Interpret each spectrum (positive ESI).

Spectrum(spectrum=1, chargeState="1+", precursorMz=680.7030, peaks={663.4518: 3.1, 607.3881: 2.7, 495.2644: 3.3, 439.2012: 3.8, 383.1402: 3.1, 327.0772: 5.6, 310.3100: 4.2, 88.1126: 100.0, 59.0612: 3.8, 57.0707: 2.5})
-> Fragments with one fitting formula: 88.1126 C5H14N+. Formula candidates: C48H90N+ (score 0.29, explains 40%); C43H90N3O2+ (score 0.11, explains 58%). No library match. It comes off at 826 s. Energy setting: 40.

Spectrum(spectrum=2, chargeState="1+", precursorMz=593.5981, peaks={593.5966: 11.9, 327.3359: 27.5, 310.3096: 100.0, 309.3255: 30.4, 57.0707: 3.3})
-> Ion formula probably C38H77N2O2+. The call may need more than this one scan. It comes off at 826 s. Energy setting: 40.

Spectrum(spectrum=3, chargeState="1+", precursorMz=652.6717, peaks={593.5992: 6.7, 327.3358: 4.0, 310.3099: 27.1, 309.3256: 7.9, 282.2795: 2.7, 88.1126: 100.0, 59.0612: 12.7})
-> Fragments with one fitting formula: 88.1126 C5H14N+, 59.0612 C2H7N2+. Formula candidates: C46H86N+ (score 0.18, explains 43%); C41H86N3O2+ (score 0.10, explains 86%). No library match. It comes off at 827 s. Energy setting: 40.

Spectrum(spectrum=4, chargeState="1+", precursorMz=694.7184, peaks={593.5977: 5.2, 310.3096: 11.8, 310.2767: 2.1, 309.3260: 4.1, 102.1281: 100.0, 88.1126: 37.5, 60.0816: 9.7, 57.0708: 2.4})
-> Fragments with one fitting formula: 102.1281 C6H16N+, 88.1126 C5H14N+, 60.0816 C3H10N+. Formula candidates: C49H92N+ (score 0.30, explains 67%). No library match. It comes off at 827 s. Energy setting: 40.

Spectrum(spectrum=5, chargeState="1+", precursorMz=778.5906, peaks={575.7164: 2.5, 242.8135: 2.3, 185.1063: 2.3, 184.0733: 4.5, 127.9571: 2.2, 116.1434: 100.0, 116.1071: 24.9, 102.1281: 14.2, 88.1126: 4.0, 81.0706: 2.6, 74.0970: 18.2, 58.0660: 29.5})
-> Fragments with one fitting formula: 116.1434 C7H18N+, 102.1281 C6H16N+, 74.0970 C4H12N+, 58.0660 C3H8N+. No confident formula. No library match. It comes off at 827 s. Energy setting: 40.

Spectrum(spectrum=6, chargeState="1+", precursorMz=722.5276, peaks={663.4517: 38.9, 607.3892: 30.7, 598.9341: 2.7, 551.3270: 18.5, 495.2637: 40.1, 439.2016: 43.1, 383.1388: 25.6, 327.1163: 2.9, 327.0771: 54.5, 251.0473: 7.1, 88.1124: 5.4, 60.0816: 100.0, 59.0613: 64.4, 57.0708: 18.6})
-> Fragments with one fitting formula: 88.1124 C5H14N+, 60.0816 C3H10N+, 59.0613 C2H7N2+, 57.0708 C4H9+. No confident formula. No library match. It comes off at 828 s. Energy setting: 40.

Spectrum(spectrum=7, chargeState="1+", precursorMz=808.6222, peaks={420.3224: (33.2, "C26H44O4+•"), 389.3037: 100.0, 184.0730: (59.2, "C5H15NO4P+"), 124.9998: (14.0, "C2H6O4P+"), 95.0858: (13.6, "C7H11+"), 93.0702: (14.9, "C7H9+"), 91.0548: (22.7, "C7H7+"), 88.1126: (12.9, "C5H14N+"), 86.0970: (23.7, "C5H12N+"), 84.0814: (15.4, "C5H10N+"), 81.0705: (27.8, "C6H9+"), 79.0548: (17.4, "C6H7+"), 68.9071: 9.5, 67.0550: (26.0, "C5H7+")})
-> The ion is C47H87NO7P+. Likely class: Glycerophospholipids. It comes off at 831 s. Energy setting: 40.

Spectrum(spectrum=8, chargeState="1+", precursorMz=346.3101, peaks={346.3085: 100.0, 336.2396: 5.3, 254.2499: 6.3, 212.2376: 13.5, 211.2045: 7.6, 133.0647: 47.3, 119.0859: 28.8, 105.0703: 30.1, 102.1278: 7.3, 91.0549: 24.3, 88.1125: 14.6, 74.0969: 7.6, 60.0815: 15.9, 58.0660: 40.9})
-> Formula candidates: C23H40NO+ (score 0.95, explains 81%). If right, neutral C23H39NO, [M+H]+. Assuming C23H40NO+: main product ions: 254.2499 C16H32NO+, 212.2376 C14H30N+, 133.0647 C9H9O+, 119.0859 C9H11+, 105.0703 C8H9+, 102.1278 C6H16N+, 91.0549 C7H7+, 88.1125 C5H14N+, 74.0969 C4H12N+, 60.0815 C3H10N+, 58.0660 C3H8N+. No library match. The spectrum may be mixed. It comes off at 831 s. Energy setting: 40.

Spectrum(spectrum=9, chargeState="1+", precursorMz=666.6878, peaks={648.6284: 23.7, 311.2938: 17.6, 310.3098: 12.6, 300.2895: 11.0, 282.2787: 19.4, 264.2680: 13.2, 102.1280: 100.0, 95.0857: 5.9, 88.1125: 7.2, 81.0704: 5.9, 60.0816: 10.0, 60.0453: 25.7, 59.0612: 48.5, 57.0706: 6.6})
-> Fragments with one fitting formula: 102.1280 C6H16N+, 95.0857 C7H11+, 88.1125 C5H14N+, 81.0704 C6H9+, 60.0816 C3H10N+, 60.0453 C2H6NO+, 59.0612 C2H7N2+, 57.0706 C4H9+. No confident formula. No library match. The spectrum may be mixed. It comes off at 832 s. Energy setting: 40.

Spectrum(spectrum=10, chargeState="1+", precursorMz=640.6246, peaks={640.6240: (27.2, "C40H82NO4+ precursor"), 622.6130: (100.0, "C40H80NO3+ (loss of H2O)"), 318.3005: (16.9, "C18H40NO3+"), 311.2941: (14.9, "C20H39O2+"), 300.2884: 23.0, 282.2784: 45.8, 264.2681: (30.5, "C18H34N+"), 102.1280: (17.9, "C6H16N+"), 95.0861: (18.2, "C7H11+"), 81.0705: (15.1, "C6H9+"), 69.0707: (12.4, "C5H9+"), 67.0550: (12.3, "C5H7+"), 60.0453: (92.3, "C2H6NO+"), 57.0707: (15.6, "C4H9+")})
-> A weak lead: Cer 40:0;O3, C40H81NO4, [M+H]+. It comes off at 833 s. Energy setting: 40.

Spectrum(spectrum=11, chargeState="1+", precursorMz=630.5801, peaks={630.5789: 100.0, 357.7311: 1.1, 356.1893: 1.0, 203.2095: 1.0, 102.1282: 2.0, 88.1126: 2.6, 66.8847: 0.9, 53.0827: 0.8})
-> The ion is C39H77NNaO3+. This ion alone may not settle the call. It comes off at 833 s. Energy setting: 40.

Spectrum(spectrum=12, chargeState="1+", precursorMz=424.4875, peaks={424.4866: (100.0, "C29H62N+ precursor"), 345.9138: 1.9, 306.3608: 1.5, 239.1489: 3.6, 228.2686: (5.1, "C15H34N+"), 133.0856: 3.0, 116.1065: 1.6, 111.0392: 1.7, 89.0602: 3.0, 88.1127: (9.8, "C5H14N+"), 75.9535: 1.4, 71.0861: (2.6, "C5H11+"), 60.0814: (2.0, "C3H10N+"), 57.0706: (7.1, "C4H9+")})
-> The ion is C29H62N+. This scan alone may not settle the call. It comes off at 834 s. Energy setting: 40.
Structure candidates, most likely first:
0.09 N-methyl-N-tetradecyltetradecan-1-amine, CCCCCCCCCCCCCCN(C)CCCCCCCCCCCCCC as [M+H]+
0.06 butyl-didodecyl-methylazanium, CCCCCCCCCCCC[N+](C)(CCCC)CCCCCCCCCCCC as [M]+
0.04 CCCCCCCCCCCCCC[N+](C)(CCCC)CCCCCCCCCC as [M]+ (in silico)
0.04 dimethyl-tetradecyl-tridecylazanium, CCCCCCCCCCCCCC[N+](C)(C)CCCCCCCCCCCCC as [M]+
0.77 other

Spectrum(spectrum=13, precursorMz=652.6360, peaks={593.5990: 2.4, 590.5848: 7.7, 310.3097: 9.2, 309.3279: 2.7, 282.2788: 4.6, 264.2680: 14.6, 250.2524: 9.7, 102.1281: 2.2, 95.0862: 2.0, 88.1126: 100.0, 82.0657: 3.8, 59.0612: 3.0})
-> Fragments with one fitting formula: 88.1126 C5H14N+. Formula candidates: C45H82NO+ (score 0.27, explains 74%). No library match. The spectrum may be mixed. It comes off at 834 s. Energy setting: 40.

Spectrum(spectrum=14, chargeState="1+", precursorMz=647.4594, peaks={647.4578: (100.0, "C42H64O3P+ precursor"), 441.2878: 7.3, 347.1760: 19.6, 291.1136: 29.3, 235.0517: (34.8, "C12H12O3P+"), 189.1639: (3.8, "C14H21+"), 159.0205: (3.4, "C6H8O3P+"), 147.1167: (52.2, "C11H15+"), 119.0857: (4.5, "C9H11+"), 105.0703: (5.4, "C8H9+"), 95.0495: 11.8, 91.0547: (10.2, "C7H7+"), 59.0613: 9.6, 57.0708: (43.5, "C4H9+")})
-> Tentatively Irgafos 168, CC(C)(C)c1ccc(OP(Oc2ccc(C(C)(C)C)cc2C(C)(C)C)Oc2ccc(C(C)(C)C)cc2C(C)(C)C)c(C(C)(C)C)c1 (C42H63O3P, [M+H]+). It comes off at 834 s. Energy setting: 40.
Structure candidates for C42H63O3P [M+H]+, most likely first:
0.50 Irgafos 168, CC(C)(C)c1ccc(OP(Oc2ccc(C(C)(C)C)cc2C(C)(C)C)Oc2ccc(C(C)(C)C)cc2C(C)(C)C)c(C(C)(C)C)c1
0.07 tris(3,5-ditert-butylphenyl) phosphite, CC(C)(C)c1cc(OP(Oc2cc(C(C)(C)C)cc(C(C)(C)C)c2)Oc2cc(C(C)(C)C)cc(C(C)(C)C)c2)cc(C(C)(C)C)c1
0.43 other

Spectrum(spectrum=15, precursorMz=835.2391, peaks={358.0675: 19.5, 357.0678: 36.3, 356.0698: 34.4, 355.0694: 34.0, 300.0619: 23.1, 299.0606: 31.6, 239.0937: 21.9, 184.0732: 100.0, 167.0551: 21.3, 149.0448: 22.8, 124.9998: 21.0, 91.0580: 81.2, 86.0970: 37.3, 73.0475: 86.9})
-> Fragments with one fitting formula: 86.0970 C5H12N+. No confident formula. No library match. It comes off at 835 s. Energy setting: 40.

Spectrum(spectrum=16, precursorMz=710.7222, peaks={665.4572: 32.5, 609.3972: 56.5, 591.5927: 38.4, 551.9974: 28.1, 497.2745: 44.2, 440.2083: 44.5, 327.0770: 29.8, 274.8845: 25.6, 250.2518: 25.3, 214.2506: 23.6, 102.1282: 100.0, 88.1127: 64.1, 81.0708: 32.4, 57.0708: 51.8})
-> Fragments with one fitting formula: 102.1282 C6H16N+, 88.1127 C5H14N+, 81.0708 C6H9+, 57.0708 C4H9+. No confident formula. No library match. It comes off at 836 s. Energy setting: 40.

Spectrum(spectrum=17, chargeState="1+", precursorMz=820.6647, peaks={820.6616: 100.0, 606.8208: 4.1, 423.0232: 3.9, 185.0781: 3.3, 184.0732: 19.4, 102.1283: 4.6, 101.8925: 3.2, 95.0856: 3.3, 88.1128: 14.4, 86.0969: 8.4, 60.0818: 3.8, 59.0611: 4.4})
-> Fragments with one fitting formula: 102.1283 C6H16N+, 95.0856 C7H11+, 88.1128 C5H14N+, 86.0969 C5H12N+, 60.0818 C3H10N+, 59.0611 C2H7N2+. No confident formula. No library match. It comes off at 836 s. Energy setting: 40.

Spectrum(spectrum=18, chargeState="1+", precursorMz=537.5361, peaks={537.5364: (13.4, "C34H69N2O2+ precursor"), 299.3048: 26.5, 282.2785: (100.0, "C18H36NO+"), 281.2945: (29.2, "C18H37N2+"), 71.0861: 2.4, 57.0708: 3.3})
-> Tentatively N-[2-(hexadecanoylamino)ethyl]hexadecanamide, CCCCCCCCCCCCCCCC(=O)NCCNC(=O)CCCCCCCCCCCCCCC or a related isomer (C34H68N2O2, [M+H]+). It comes off at 837 s. Energy setting: 40.
Structure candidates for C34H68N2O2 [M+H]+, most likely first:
0.42 N-[2-(hexadecanoylamino)ethyl]hexadecanamide, CCCCCCCCCCCCCCCC(=O)NCCNC(=O)CCCCCCCCCCCCCCC
0.04 2-hexyl-N-[2-(2-hexyldecanoylamino)ethyl]decanamide, CCCCCCCCC(CCCCCC)C(=O)NCCNC(=O)C(CCCCCC)CCCCCCCC
0.54 other

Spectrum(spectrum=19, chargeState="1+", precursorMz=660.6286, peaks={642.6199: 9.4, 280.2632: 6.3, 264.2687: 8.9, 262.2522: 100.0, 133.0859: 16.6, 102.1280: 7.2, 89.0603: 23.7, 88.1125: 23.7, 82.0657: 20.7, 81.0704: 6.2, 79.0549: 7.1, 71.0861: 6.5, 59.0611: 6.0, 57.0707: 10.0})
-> Ion formula probably C43H82NO3+. It comes off at 837 s. Energy setting: 40.

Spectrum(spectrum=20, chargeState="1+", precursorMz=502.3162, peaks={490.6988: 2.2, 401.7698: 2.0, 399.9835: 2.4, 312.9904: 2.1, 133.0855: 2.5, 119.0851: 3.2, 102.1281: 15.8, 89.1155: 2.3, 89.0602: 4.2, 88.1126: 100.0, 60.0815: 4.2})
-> Ion formula probably C29H44NO6+. The call may need more than this one scan. The spectrum may be mixed. It comes off at 838 s. Energy setting: 40.

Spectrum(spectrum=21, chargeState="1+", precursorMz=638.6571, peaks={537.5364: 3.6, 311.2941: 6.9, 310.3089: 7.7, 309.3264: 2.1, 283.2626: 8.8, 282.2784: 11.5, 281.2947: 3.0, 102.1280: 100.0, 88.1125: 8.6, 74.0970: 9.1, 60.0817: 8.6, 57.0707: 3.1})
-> Fragments with one fitting formula: 102.1280 C6H16N+, 88.1125 C5H14N+, 74.0970 C4H12N+, 60.0817 C3H10N+. Formula candidates: C45H84N+ (score 0.28, explains 57%). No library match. It comes off at 838 s. Energy setting: 40.

Spectrum(spectrum=22, chargeState="1+", precursorMz=735.7339, peaks={616.6016: 26.0, 598.5896: 5.4, 280.2626: 8.3, 262.2523: (88.8, "C18H32N+"), 250.2536: 3.8, 184.0732: 9.2, 102.1281: (100.0, "C6H16N+"), 85.1016: (6.6, "C6H13+"), 82.0657: (12.9, "C5H8N+"), 81.0706: (4.4, "C6H9+"), 79.0552: (4.0, "C6H7+"), 60.0816: (6.7, "C3H10N+"), 57.0707: (6.0, "C4H9+"), 56.0504: 4.0})
-> A weak lead: Cer 47:2;O2, C47H91NO3, [M+NH4]+. It comes off at 839 s. Energy setting: 40.

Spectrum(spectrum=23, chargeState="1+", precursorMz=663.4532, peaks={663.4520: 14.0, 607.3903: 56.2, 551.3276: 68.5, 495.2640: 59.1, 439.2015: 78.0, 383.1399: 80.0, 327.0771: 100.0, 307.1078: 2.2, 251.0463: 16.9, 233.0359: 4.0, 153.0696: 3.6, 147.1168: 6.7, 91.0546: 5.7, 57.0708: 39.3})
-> Fragments with one fitting formula: 147.1168 C11H15+, 91.0546 C7H7+, 57.0708 C4H9+. No confident formula. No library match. It comes off at 840 s. Energy setting: 40.

Spectrum(spectrum=24, chargeState="1+", precursorMz=680.4814, peaks={663.4528: (10.3, "C42H64O4P+ (loss of NH3)"), 607.3879: 8.2, 551.3273: (4.2, "C34H48O4P+"), 495.2636: 12.5, 439.2000: 15.9, 383.1417: (9.6, "C22H24O4P+"), 327.0769: 17.9, 310.3094: 5.2, 116.1074: 4.5, 102.1281: 4.9, 89.0600: 2.6, 88.1126: 100.0, 58.0659: 6.3, 57.0706: (8.1, "C4H9+")})
-> Ion formula probably C42H67NO4P+. It comes off at 840 s. Energy setting: 40.

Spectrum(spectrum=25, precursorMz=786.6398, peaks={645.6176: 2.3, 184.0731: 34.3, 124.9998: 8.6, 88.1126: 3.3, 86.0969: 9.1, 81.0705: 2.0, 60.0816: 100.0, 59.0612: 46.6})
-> Fragments with one fitting formula: 86.0969 C5H12N+, 60.0816 C3H10N+, 59.0612 C2H7N2+. No confident formula. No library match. It comes off at 843 s. Energy setting: 40.

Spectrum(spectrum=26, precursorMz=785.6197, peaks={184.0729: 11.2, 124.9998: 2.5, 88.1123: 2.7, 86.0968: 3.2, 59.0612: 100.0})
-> Ion formula probably C45H87NO7P+. The selected precursor is its M+1 isotope peak. It comes off at 843 s. Energy setting: 40.

Spectrum(spectrum=27, chargeState="1+", precursorMz=640.5891, peaks={605.5486: 60.1, 341.3040: 100.0, 339.2888: (99.8, "C21H39O3+"), 311.2941: (31.2, "C20H39O2+"), 103.1316: 20.0, 102.1281: 45.6, 95.0861: (28.9, "C7H11+"), 88.1126: 29.0, 83.0862: (28.5, "C6H11+"), 81.0705: (32.5, "C6H9+"), 69.0706: (30.6, "C5H9+"), 67.0550: (29.6, "C5H7+"), 57.0707: (39.4, "C4H9+"), 55.0551: (34.2, "C4H7+")})
-> Ion formula probably C39H78NO5+. It comes off at 843 s. Energy setting: 40.

Spectrum(spectrum=28, chargeState="1+", precursorMz=167.1542, peaks={167.1541: (100.0, "C10H19N2+ precursor"), 152.1306: 1.2, 149.0233: 1.5, 139.1227: (6.9, "C8H15N2+ (loss of C2H4)"), 138.1152: 1.9, 126.1277: (2.7, "C8H16N+ (loss of C2H3N)"), 125.1072: (3.1, "C7H13N2+ (loss of C3H6)"), 125.0710: 12.9, 122.0963: (1.9, "C8H12N+ (loss of C2H7N)"), 111.0921: (1.4, "C6H11N2+ (loss of C4H8)"), 98.0971: (2.6, "C6H12N+ (loss of C4H7N)"), 98.0603: 3.6, 84.9603: 3.6, 70.0657: (1.5, "C4H8N+ (loss of C6H11N)")})
-> Ion formula probably C10H19N2+. It comes off at 844 s. Energy setting: 40.

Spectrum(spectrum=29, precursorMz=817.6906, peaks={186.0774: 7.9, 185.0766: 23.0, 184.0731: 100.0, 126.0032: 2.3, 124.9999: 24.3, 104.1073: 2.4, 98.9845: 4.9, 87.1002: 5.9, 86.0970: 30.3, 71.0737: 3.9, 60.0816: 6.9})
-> Fragments with one fitting formula: 86.0970 C5H12N+, 60.0816 C3H10N+. No confident formula. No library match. The spectrum may be mixed. It comes off at 845 s. Energy setting: 40.

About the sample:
Sample origin: Mus musculus
Acquired on: Thermo Q Exactive Plus Orbitrap
Treatment: transverse aortic constriction
Method: positive ion mode, reversed phase C18
Genotype: Fgf21 floxed control (wild type)
Time: 3 days post-surgery
Material: heart
Sample metadata: timepoint: 3 Days
Project: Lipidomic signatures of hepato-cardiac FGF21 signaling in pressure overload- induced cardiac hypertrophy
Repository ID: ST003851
